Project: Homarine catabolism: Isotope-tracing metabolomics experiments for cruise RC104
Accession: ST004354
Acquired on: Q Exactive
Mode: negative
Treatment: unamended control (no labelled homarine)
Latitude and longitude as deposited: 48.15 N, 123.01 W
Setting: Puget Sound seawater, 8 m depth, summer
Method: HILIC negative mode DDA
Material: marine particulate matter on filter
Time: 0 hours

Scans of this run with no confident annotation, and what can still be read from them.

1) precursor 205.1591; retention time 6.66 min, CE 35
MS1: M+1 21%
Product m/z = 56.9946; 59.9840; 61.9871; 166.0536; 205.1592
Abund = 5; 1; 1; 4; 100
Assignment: Ion formula probably C14H21O-. A better scan would help confirm this.

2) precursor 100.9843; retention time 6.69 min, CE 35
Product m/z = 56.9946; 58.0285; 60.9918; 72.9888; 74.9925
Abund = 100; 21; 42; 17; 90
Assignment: Losses from the precursor: CO to 72.9888, CO2 to 56.9946.

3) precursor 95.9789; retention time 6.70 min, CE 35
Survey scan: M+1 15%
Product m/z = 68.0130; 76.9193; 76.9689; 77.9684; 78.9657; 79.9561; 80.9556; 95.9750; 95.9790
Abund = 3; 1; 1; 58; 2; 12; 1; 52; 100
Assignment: Reads as inorganic or metal-containing ion. Confidence 0.80.

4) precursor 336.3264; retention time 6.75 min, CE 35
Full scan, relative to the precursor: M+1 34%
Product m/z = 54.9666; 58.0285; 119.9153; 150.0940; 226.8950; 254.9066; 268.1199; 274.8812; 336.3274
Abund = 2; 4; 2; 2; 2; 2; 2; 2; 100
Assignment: Ion formula probably C22H42NO-. A better scan would help confirm this.

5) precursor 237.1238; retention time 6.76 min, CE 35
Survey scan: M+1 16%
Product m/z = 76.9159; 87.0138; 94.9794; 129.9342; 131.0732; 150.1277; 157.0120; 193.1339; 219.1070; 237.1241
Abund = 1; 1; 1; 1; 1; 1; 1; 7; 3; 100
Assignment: Losses from the precursor: CO2 to 193.1339. The ion is C12H17N2O3-. A better scan would help confirm this.

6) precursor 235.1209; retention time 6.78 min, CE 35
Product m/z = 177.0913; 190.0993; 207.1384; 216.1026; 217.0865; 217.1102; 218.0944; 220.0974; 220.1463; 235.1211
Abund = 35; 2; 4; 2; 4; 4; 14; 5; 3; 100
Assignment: Losses from the precursor: NH3 to 218.0944, H2O to 217.1102.

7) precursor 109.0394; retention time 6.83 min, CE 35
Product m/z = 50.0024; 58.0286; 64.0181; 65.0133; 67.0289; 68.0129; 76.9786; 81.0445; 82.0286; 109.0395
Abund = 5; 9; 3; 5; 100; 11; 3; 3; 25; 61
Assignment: Losses from the precursor: HCN to 82.0286, C2H2O to 67.0289.

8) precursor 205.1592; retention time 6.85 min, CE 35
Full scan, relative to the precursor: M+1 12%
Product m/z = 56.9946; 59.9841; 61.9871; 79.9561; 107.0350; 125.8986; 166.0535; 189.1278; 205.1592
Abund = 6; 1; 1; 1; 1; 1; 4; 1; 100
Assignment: Ion formula probably C14H21O-. A better scan would help confirm this.
